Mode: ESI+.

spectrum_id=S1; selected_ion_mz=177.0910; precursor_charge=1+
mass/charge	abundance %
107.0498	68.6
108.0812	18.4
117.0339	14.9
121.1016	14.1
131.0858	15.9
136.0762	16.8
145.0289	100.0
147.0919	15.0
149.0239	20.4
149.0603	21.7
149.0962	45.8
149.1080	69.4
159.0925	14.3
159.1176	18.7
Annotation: Tentative composition C11H13O2+. RT 11.2 min.

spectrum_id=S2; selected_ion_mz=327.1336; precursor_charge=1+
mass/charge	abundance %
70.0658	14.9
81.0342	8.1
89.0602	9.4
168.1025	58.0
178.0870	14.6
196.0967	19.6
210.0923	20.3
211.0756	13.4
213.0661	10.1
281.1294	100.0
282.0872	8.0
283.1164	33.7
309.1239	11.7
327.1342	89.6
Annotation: Ion C18H19N2O4+, likely [M+H]+ of C18H18N2O4; structure open. RT 11.2 min.
Possible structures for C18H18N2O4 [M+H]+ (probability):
  O=C1NC(Cc2ccc(O)cc2)C(=O)NC1Cc1ccc(O)cc1: 0.39
  not listed: 0.61
Annotated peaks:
  70.0658 C4H8N+
  81.0342 C5H5O+
  168.1025 C9H14NO2+
  178.0870 C10H12NO2+
  196.0967 C10H14NO3+
  210.0923 C14H12NO+
  211.0756 C14H11O2+
  213.0661 C12H9N2O2+
  281.1294 C17H17N2O2+
  309.1239 C18H17N2O3+
  327.1342 C18H19N2O4+ precursor

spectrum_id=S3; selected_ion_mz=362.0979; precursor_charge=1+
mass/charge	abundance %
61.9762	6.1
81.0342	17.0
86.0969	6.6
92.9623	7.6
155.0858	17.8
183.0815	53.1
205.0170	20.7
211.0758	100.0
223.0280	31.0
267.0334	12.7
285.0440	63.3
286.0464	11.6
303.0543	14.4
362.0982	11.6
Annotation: By mass alone: 155.0858 C12H11+, 86.0969 C5H12N+, 81.0342 C5H5O+. RT 11.3 min.

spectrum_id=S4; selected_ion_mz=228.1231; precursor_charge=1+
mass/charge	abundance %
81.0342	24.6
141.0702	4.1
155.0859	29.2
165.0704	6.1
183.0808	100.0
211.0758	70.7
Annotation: By mass alone: 81.0342 C5H5O+. RT 11.3 min.

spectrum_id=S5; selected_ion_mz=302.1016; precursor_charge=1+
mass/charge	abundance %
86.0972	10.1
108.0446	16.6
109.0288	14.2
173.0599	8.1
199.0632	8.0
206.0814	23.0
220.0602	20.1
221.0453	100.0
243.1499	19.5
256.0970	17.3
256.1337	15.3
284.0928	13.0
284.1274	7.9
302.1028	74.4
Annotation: Tentative composition C16H16NO5+. RT 11.3 min.
Annotated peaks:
  108.0446 C6H6NO+
  109.0288 C6H5O2+
  173.0599 C11H9O2+
  206.0814 C11H12NO3+
  221.0453 C11H9O5+
  256.0970 C15H14NO3+
  284.0928 C16H14NO4+
  302.1028 C16H16NO5+ precursor

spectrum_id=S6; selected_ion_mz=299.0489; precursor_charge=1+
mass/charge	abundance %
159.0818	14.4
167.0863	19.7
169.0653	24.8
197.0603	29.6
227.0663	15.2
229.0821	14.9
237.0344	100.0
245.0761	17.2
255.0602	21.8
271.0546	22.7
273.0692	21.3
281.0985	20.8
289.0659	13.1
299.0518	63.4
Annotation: Mass differences fit CO to 271.0546, CO2 to 255.0602. Tentative formulas, best first: C15H11N2O3S+ 0.43. RT 11.3 min.

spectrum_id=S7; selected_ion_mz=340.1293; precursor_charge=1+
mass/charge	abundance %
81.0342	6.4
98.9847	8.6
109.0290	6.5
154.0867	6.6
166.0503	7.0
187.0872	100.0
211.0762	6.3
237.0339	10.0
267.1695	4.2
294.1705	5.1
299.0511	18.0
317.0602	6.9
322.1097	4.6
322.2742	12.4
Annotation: By mass alone: 154.0867 C8H12NO2+, 109.0290 C6H5O2+, 81.0342 C5H5O+. Tentative formulas, best first: C18H18N3O4+ 0.40. RT 11.3 min.

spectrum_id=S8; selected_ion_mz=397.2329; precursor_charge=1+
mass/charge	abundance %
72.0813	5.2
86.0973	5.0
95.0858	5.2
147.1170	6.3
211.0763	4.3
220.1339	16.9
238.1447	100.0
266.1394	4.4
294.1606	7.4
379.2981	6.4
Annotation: Tentative formulas, best first: C20H33N2O6+ 0.50. If right, neutral C20H32N2O6, [M+H]+. Assuming C20H33N2O6+: peaks explained: 266.1394 C14H20NO4+, 238.1447 C13H20NO3+, 220.1339 C13H18NO2+, 211.0763 C14H11O2+, 147.1170 C11H15+, 95.0858 C7H11+, 86.0973 C5H12N+, 72.0813 C4H10N+. RT 11.3 min.

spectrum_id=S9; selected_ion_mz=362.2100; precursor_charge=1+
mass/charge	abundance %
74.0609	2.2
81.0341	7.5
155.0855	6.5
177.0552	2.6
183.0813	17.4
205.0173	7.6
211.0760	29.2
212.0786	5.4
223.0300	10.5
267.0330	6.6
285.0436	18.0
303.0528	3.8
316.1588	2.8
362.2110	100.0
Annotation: By mass alone: 81.0341 C5H5O+, 74.0609 C3H8NO+. RT 11.3 min.

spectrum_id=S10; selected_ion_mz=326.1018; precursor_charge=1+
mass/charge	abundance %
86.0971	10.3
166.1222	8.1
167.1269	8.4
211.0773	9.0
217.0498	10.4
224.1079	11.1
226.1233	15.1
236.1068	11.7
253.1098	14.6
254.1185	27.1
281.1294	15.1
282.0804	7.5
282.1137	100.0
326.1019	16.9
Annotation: Tentative composition C18H16NO5+. RT 11.3 min.
Annotated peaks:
  211.0773 C14H11O2+
  217.0498 C12H9O4+
  224.1079 C15H14NO+
  226.1233 C15H16NO+
  254.1185 C16H16NO2+
  282.1137 C17H16NO3+
  326.1019 C18H16NO5+ precursor

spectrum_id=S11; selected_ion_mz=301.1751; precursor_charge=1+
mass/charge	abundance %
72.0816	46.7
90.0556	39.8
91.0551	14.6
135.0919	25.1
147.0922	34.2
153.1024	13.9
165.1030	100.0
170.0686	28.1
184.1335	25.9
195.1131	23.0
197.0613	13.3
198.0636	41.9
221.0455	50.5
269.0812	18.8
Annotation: By mass alone: 165.1030 C9H13N2O+, 147.0922 C9H11N2+, 135.0919 C8H11N2+, 91.0551 C7H7+, 90.0556 C3H8NO2+, 72.0816 C4H10N+. RT 11.3 min.

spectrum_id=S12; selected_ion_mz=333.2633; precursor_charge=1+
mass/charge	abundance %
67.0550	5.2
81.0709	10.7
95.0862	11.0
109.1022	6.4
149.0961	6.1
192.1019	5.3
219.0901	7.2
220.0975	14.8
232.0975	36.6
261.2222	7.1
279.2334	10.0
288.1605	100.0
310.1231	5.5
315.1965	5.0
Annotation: Tentative composition C18H37O5+. This ion alone may not settle the call. Some main peaks are unassigned, so the spectrum may be mixed. RT 11.3 min.

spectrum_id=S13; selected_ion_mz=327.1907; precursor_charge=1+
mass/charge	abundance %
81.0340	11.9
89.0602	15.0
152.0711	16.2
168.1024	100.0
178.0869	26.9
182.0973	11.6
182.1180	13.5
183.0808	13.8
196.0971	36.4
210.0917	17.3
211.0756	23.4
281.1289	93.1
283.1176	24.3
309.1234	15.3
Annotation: Ion C16H27N2O5+, likely [M+H]+ of C16H26N2O5; structure open. RT 11.3 min.
Annotated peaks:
  81.0340 C5H5O+
  89.0602 C4H9O2+
  152.0711 C8H10NO2+
  168.1024 C9H14NO2+
  178.0869 C10H12NO2+
  182.0973 C13H12N+
  182.1180 C10H16NO2+
  183.0808 C13H11O+
  196.0971 C10H14NO3+
  210.0917 C14H12NO+

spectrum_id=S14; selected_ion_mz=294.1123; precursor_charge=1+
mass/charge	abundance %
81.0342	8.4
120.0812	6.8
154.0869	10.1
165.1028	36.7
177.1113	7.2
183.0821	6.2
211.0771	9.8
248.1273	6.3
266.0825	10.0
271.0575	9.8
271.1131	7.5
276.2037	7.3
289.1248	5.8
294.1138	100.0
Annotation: Tentative composition C18H16NO3+. This ion alone may not settle the call. RT 11.3 min.

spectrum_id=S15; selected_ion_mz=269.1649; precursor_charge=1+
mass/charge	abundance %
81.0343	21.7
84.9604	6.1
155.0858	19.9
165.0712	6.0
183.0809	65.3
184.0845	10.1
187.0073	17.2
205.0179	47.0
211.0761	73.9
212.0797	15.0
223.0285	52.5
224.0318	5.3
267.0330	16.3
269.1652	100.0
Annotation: Tentative composition C17H21N2O+. A better scan would help confirm this. RT 11.3 min.

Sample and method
Source given for the study: cereal vinegar sediment (food)
Mass spectrometer: Q Exactive HF-X
Sample: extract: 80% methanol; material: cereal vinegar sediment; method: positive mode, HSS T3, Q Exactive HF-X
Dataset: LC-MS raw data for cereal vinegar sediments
Keywords: cereal vinegar sediment, LC-MS
